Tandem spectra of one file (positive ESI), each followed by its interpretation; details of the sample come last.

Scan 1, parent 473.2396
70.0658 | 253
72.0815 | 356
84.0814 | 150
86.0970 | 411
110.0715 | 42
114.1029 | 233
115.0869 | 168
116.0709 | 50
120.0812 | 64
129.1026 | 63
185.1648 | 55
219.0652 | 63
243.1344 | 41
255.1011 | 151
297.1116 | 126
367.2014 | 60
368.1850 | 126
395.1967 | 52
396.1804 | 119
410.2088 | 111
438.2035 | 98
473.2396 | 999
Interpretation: Mass differences fit H2O + NH3 to 438.2035. Small ions: 129.1026 C6H13N2O+, 120.0812 C8H10N+, 116.0709 C5H10NO2+, 115.0869 C5H11N2O+, 114.1029 C5H12N3+, 110.0715 C5H8N3+, 86.0970 C5H12N+, 84.0814 C5H10N+, 72.0815 C4H10N+, 70.0658 C4H8N+. Eluted at 2.9 min.

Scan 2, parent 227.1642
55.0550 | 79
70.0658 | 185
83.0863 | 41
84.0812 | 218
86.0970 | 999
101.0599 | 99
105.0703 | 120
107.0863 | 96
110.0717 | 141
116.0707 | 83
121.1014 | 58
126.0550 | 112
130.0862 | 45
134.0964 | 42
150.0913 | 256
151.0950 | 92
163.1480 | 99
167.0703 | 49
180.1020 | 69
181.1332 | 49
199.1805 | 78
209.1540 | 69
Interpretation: Small ions: 163.1480 C12H19+, 121.1014 C9H13+, 107.0863 C8H11+, 101.0599 C5H9O2+. Eluted at 2.9 min.

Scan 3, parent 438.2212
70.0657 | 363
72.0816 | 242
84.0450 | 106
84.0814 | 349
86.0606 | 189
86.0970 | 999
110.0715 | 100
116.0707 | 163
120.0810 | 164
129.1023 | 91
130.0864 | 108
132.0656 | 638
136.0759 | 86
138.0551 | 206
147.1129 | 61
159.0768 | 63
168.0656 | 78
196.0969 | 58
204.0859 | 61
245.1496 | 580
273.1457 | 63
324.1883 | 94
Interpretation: Small ions: 168.0656 C8H10NO3+, 159.0768 C6H11N2O3+, 147.1129 C6H15N2O2+, 138.0551 C7H8NO2+, 136.0759 C8H10NO+, 132.0656 C5H10NO3+, 130.0864 C6H12NO2+, 129.1023 C6H13N2O+, 120.0810 C8H10N+, 116.0707 C5H10NO2+, 110.0715 C5H8N3+, 86.0970 C5H12N+, 86.0606 C4H8NO+, 84.0814 C5H10N+, 84.0450 C4H6NO+, 70.0657 C4H8N+. Eluted at 2.9 min.

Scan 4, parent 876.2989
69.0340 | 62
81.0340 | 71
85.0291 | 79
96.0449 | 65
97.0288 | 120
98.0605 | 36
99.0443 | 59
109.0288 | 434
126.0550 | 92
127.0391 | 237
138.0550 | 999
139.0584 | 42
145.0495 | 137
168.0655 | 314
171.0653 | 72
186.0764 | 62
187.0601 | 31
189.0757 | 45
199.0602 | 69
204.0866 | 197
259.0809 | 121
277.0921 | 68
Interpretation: Tentative composition C34H54NO25+. Eluted at 2.9 min.
Annotated peaks: 69.0340 = C4H5O+; 81.0340 = C5H5O+; 85.0291 = C4H5O2+; 96.0449 = C5H6NO+; 97.0288 = C5H5O2+; 99.0443 = C5H7O2+; 109.0288 = C6H5O2+; 126.0550 = C6H8NO2+; 127.0391 = C6H7O3+; 138.0550 = C7H8NO2+; 145.0495 = C6H9O4+; 168.0655 = C8H10NO3+; 171.0653 = C8H11O4+; 186.0764 = C8H12NO4+; 189.0757 = C8H13O5+; 199.0602 = C9H11O5+; 204.0866 = C8H14NO5+; 259.0809 = C11H15O7+; 277.0921 = C11H17O8+

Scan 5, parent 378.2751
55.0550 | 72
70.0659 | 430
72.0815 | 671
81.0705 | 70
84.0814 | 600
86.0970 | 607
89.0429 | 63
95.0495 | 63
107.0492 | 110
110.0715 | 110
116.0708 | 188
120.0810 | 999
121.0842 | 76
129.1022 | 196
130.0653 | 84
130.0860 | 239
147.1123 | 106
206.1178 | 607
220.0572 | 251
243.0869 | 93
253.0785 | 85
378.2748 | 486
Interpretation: Ion C21H36N3O3+, likely [M+H]+ of C21H35N3O3; structure open. Class: Phenols. This scan alone may not settle the call. Eluted at 2.9 min.
Ranked candidates for C21H35N3O3 [M+H]+: CCCCC(=O)NCCCCNCCCNC(=O)CCc1ccc(O)cc1 (in silico) (10%); none of these (90%)
Annotated peaks: 55.0550 = C4H7+; 70.0659 = C4H8N+; 72.0815 = C4H10N+; 81.0705 = C6H9+; 84.0814 = C5H10N+; 86.0970 = C5H12N+; 95.0495 = C6H7O+; 107.0492 = C7H7O+; 110.0715 = C5H8N3+; 116.0708 = C5H10NO2+; 120.0810 = C8H10N+; 129.1022 = C6H13N2O+; 130.0653 = C9H8N+; 130.0860 = C6H12NO2+; 147.1123 = C6H15N2O2+; 206.1178 = C12H16NO2+ (C9H20N2O lost); 378.2748 = precursor

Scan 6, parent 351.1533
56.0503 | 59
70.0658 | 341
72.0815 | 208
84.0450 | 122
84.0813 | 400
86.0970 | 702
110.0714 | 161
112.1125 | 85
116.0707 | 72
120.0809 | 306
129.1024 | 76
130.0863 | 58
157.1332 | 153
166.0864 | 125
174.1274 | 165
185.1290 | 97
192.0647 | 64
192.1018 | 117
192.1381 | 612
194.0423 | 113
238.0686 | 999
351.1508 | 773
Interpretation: Small ions: 174.1274 C12H16N+, 130.0863 C6H12NO2+, 129.1024 C6H13N2O+, 120.0809 C8H10N+, 116.0707 C5H10NO2+, 112.1125 C7H14N+, 110.0714 C5H8N3+, 86.0970 C5H12N+, 84.0813 C5H10N+, 84.0450 C4H6NO+, 72.0815 C4H10N+, 70.0658 C4H8N+. Eluted at 2.9 min.

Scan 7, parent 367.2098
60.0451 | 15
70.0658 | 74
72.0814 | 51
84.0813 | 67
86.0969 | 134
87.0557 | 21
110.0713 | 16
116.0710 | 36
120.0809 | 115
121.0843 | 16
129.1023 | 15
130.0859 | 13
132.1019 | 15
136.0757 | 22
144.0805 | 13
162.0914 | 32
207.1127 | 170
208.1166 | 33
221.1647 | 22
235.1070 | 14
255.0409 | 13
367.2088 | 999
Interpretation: Small ions: 144.0805 C10H10N+, 136.0757 C8H10NO+, 132.1019 C6H14NO2+, 129.1023 C6H13N2O+, 120.0809 C8H10N+, 116.0710 C5H10NO2+, 110.0713 C5H8N3+, 87.0557 C3H7N2O+, 86.0969 C5H12N+, 84.0813 C5H10N+, 72.0814 C4H10N+, 70.0658 C4H8N+, 60.0451 C2H6NO+. Eluted at 2.9 min.

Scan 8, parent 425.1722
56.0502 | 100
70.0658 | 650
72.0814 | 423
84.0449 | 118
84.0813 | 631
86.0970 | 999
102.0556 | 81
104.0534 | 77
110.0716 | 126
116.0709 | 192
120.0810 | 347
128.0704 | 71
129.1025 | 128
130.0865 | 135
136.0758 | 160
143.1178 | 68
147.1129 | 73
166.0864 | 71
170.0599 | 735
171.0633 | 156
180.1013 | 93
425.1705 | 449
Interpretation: Small ions: 147.1129 C6H15N2O2+, 143.1178 C7H15N2O+, 136.0758 C8H10NO+, 130.0865 C6H12NO2+, 129.1025 C6H13N2O+, 120.0810 C8H10N+, 116.0709 C5H10NO2+, 110.0716 C5H8N3+, 102.0556 C4H8NO2+, 86.0970 C5H12N+, 84.0813 C5H10N+, 84.0449 C4H6NO+, 72.0814 C4H10N+, 70.0658 C4H8N+. Tentative formulas, best first: C19H26N6NaO2S+ (score 0.25, explains 97%). Eluted at 3.0 min.

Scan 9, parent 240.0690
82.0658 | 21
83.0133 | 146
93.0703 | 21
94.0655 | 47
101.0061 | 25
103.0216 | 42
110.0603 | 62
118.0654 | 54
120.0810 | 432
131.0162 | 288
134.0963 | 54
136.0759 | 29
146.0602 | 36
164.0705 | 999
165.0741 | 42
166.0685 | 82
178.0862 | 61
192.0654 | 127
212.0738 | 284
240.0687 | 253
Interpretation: Tentative composition C11H14NO3S+. Eluted at 3.0 min.
Ranked candidates for C11H13NO3S [M+H]+: CSCCC1C(=O)OCc2ccc(C=O)n21 (10%); none of these (90%)
Annotated peaks: 83.0133 = C4H3O2+ (C7H11NOS lost); 94.0655 = C6H8N+ (C5H6O3S lost); 103.0216 = C4H7OS+ (C7H7NO2 lost); 110.0603 = C6H8NO+ (C5H6O2S lost); 118.0654 = C8H8N+ (C3H6O3S lost); 120.0810 = C8H10N+ (C3H4O3S lost); 131.0162 = C5H7O2S+ (C6H7NO lost); 134.0963 = C9H12N+ (C2H2O3S lost); 164.0705 = C9H10NO2+ (C2H4OS lost); 166.0685 = C9H12NS+ (C2H2O3 lost); 178.0862 = C10H12NO2+ (CH2OS lost); 192.0654 = C10H10NO3+ (CH4S lost); 212.0738 = C10H14NO2S+ (CO lost); 240.0687 = precursor

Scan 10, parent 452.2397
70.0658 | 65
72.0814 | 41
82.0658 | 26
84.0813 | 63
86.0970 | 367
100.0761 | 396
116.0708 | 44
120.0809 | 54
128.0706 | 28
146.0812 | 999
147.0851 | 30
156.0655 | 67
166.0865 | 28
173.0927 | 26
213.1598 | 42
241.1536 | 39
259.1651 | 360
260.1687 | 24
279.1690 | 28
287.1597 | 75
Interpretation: Ion C22H34N3O7+, likely [M+H]+ of C22H33N3O7; structure open. Class: Carboxylic acids and derivatives. Eluted at 3.0 min.
Annotated peaks: 70.0658 = C4H8N+; 72.0814 = C4H10N+; 84.0813 = C5H10N+; 86.0970 = C5H12N+; 100.0761 = C5H10NO+; 116.0708 = C5H10NO2+; 120.0809 = C8H10N+; 146.0812 = C6H12NO3+; 156.0655 = C7H10NO3+; 213.1598 = C11H21N2O2+; 259.1651 = C12H23N2O4+ (C10H11NO3 lost); 287.1597 = C13H23N2O5+ (C9H11NO2 lost)

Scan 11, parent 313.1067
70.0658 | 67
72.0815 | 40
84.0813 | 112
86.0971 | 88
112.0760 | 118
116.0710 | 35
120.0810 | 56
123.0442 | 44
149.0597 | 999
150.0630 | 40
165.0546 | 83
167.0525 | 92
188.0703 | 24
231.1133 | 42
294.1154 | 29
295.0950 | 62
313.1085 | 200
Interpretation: Small ions: 120.0810 C8H10N+, 112.0760 C6H10NO+, 86.0971 C5H12N+, 84.0813 C5H10N+, 70.0658 C4H8N+. Eluted at 3.0 min.

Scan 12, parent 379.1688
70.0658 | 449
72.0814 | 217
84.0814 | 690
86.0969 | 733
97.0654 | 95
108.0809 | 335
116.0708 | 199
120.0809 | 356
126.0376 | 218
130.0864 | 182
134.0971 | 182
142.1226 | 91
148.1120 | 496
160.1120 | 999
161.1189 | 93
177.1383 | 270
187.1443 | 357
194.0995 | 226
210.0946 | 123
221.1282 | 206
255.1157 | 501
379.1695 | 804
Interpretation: Small ions: 160.1120 C11H14N+, 148.1120 C10H14N+, 142.1226 C8H16NO+, 134.0971 C9H12N+, 130.0864 C6H12NO2+, 120.0809 C8H10N+, 116.0708 C5H10NO2+, 108.0809 C7H10N+, 97.0654 C6H9O+, 86.0969 C5H12N+, 84.0814 C5H10N+, 72.0814 C4H10N+, 70.0658 C4H8N+. Tentative formulas, best first: C19H27N2O4S+ (score 0.16, explains 97%). Eluted at 3.0 min.

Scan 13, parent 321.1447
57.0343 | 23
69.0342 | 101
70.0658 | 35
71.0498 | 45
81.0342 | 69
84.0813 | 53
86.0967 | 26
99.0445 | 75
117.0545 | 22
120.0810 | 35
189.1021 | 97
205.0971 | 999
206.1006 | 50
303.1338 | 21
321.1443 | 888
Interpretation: Tentative formulas, best first: C16H21N2O5+ (score 0.86, explains 87%). The first would be C16H20N2O5 as [M+H]+. If C16H21N2O5+: peaks explained: 205.0971 C11H13N2O2+, 189.1021 C11H13N2O+, 99.0445 C5H7O2+, 84.0813 C5H10N+, 81.0342 C5H5O+, 71.0498 C4H7O+, 69.0342 C4H5O+. Eluted at 3.0 min.

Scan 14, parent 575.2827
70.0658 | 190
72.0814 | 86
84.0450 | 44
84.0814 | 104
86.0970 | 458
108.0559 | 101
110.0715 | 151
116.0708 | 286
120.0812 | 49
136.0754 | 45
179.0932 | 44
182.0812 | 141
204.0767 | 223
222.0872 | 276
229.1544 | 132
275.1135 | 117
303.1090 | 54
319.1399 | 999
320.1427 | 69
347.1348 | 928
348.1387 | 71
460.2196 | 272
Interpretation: Small ions: 116.0708 C5H10NO2+, 110.0715 C5H8N3+, 108.0559 C5H6N3+, 86.0970 C5H12N+, 84.0814 C5H10N+, 72.0814 C4H10N+, 70.0658 C4H8N+. Eluted at 3.0 min.

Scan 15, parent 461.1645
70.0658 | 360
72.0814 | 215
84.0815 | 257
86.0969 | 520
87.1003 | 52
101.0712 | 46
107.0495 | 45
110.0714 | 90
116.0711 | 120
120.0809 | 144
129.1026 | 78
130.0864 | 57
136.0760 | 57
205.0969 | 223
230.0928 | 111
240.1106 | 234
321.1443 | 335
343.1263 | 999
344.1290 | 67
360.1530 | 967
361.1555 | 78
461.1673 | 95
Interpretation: Small ions: 136.0760 C8H10NO+, 130.0864 C6H12NO2+, 129.1026 C6H13N2O+, 120.0809 C8H10N+, 116.0711 C5H10NO2+, 110.0714 C5H8N3+, 86.0969 C5H12N+, 84.0815 C5H10N+, 72.0814 C4H10N+, 70.0658 C4H8N+. Eluted at 3.0 min.

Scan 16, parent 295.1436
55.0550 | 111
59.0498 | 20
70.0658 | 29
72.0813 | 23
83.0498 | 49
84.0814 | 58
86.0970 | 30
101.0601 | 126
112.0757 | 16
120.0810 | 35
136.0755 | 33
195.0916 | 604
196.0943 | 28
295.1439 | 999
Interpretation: [M+H]+ of C18H18N2O2; best candidate, uncertain: 5-(2-phenylbenzimidazol-1-yl)pentanoic acid, O=C(O)CCCCn1c(-c2ccccc2)nc2ccccc21. Eluted at 3.0 min.
Ranked candidates for C18H18N2O2 [M+H]+: 5-(2-phenylbenzimidazol-1-yl)pentanoic acid, O=C(O)CCCCn1c(-c2ccccc2)nc2ccccc21 (60%); 5-(acridin-9-ylamino)pentanoic acid, O=C(O)CCCCNc1c2ccccc2nc2ccccc12 (3%); none of these (37%)
Annotated peaks: 55.0550 = C4H7+; 70.0658 = C4H8N+; 83.0498 = C5H7O+; 84.0814 = C5H10N+; 86.0970 = C5H12N+; 101.0601 = C5H9O2+ (C13H10N2 lost); 120.0810 = C8H10N+ (C10H9NO2 lost); 136.0755 = C8H10NO+ (C10H9NO lost); 195.0916 = C13H11N2+ (C5H8O2 lost); 295.1439 = precursor

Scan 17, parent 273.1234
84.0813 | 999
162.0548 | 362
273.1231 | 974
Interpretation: Tentative composition C15H17N2O3+. Eluted at 3.0 min.
Annotated peaks: 84.0813 = C5H10N+ (C10H7NO3 lost); 162.0548 = C9H8NO2+ (C6H9NO lost); 273.1231 = precursor

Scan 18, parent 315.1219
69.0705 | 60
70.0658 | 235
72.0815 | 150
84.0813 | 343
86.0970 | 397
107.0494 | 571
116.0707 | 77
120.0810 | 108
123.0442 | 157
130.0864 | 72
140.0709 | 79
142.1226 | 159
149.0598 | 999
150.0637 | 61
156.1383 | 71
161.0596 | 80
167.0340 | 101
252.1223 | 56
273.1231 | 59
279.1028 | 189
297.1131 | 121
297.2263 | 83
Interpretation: Mass differences fit H2O to 297.1131, 2 H2O to 279.1028. Small ions: 156.1383 C9H18NO+, 142.1226 C8H16NO+, 140.0709 C7H10NO2+, 130.0864 C6H12NO2+, 123.0442 C7H7O2+, 120.0810 C8H10N+, 116.0707 C5H10NO2+, 107.0494 C7H7O+, 86.0970 C5H12N+, 84.0813 C5H10N+, 72.0815 C4H10N+, 70.0658 C4H8N+, 69.0705 C5H9+. Eluted at 3.0 min.

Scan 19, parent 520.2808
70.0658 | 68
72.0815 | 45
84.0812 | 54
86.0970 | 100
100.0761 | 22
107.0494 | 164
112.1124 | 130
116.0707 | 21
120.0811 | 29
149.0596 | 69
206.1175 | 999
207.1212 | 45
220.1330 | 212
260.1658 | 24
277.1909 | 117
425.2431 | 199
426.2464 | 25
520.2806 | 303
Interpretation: Ion C22H42N5O7S+, likely [M+H]+ of C22H41N5O7S; structure open. This scan alone may not settle the call. Eluted at 3.0 min.
Annotated peaks: 70.0658 = C4H8N+; 72.0815 = C4H10N+; 84.0812 = C5H10N+; 86.0970 = C5H12N+; 107.0494 = C7H7O+; 112.1124 = C7H14N+; 149.0596 = C9H9O2+; 206.1175 = C12H16NO2+; 220.1330 = C13H18NO2+; 277.1909 = C16H25N2O2+; 425.2431 = C17H37N4O6S+ (C5H5NO lost); 520.2806 = precursor

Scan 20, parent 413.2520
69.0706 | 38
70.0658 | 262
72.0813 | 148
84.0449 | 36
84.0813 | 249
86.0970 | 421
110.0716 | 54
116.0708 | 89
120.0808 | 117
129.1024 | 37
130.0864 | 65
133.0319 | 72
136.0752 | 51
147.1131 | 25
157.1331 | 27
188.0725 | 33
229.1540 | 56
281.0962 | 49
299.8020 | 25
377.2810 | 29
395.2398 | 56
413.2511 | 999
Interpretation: Small ions: 147.1131 C6H15N2O2+, 130.0864 C6H12NO2+, 129.1024 C6H13N2O+, 120.0808 C8H10N+, 116.0708 C5H10NO2+, 110.0716 C5H8N3+, 86.0970 C5H12N+, 84.0813 C5H10N+, 84.0449 C4H6NO+, 72.0813 C4H10N+, 70.0658 C4H8N+, 69.0706 C5H9+. Eluted at 3.0 min.

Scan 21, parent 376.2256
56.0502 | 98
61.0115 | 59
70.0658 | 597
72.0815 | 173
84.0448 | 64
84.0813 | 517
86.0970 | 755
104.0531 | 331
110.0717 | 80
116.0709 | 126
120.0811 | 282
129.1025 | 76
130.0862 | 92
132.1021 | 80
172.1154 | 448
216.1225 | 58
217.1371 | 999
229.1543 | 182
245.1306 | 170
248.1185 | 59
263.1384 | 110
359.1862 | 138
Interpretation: Small ions: 132.1021 C6H14NO2+, 130.0862 C6H12NO2+, 129.1025 C6H13N2O+, 120.0811 C8H10N+, 116.0709 C5H10NO2+, 110.0717 C5H8N3+, 86.0970 C5H12N+, 84.0813 C5H10N+, 84.0448 C4H6NO+, 72.0815 C4H10N+, 70.0658 C4H8N+. Tentative formulas, best first: C17H34N3O4S+ (score 0.43, explains 82%). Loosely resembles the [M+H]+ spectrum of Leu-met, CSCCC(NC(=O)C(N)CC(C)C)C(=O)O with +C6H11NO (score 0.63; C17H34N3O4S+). Eluted at 3.0 min.

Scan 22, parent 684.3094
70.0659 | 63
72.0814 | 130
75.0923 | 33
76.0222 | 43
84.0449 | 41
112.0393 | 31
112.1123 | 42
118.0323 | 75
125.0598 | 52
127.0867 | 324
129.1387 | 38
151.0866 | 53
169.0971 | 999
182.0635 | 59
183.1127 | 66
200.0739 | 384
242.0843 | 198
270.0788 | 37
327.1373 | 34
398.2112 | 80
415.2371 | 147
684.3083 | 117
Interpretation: Small ions: 169.0971 C8H13N2O2+, 151.0866 C8H11N2O+, 127.0867 C6H11N2O+, 125.0598 C7H9O2+, 72.0814 C4H10N+, 70.0659 C4H8N+. Eluted at 3.0 min.

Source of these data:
Organism: Rattus norvegicus
Acquired on: Q Exactive
Run details: latitude and longitude as deposited: 42.06 N, 87.67 W; extract: methanol-water methanol-water (1:1); time: time point 1; treatment: control diet; method: C18 reverse phase, positive mode, Q Exactive; strain: Sprague Dawley; material: feces
Title: ONR Primary - Stool and Plasma
